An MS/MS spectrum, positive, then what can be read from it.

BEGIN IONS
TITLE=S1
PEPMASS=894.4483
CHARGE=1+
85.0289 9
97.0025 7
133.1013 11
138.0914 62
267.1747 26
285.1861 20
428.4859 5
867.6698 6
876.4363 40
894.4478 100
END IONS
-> Precursor loses H2O to 876.4363. Small ions: 138.0914 C8H12NO+, 133.1013 C10H13+, 85.0289 C4H5O2+. No formula scored well. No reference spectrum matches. Eluted at 6.2 min.

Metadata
Organism: Solanum
MS platform: Q Exactive Plus
Preparation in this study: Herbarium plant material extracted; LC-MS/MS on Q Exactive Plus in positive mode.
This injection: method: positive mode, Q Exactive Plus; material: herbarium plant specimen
Data set: RFA Herbarium Solanum samples 2018
Keywords: Solanum, Herbarium
MassIVE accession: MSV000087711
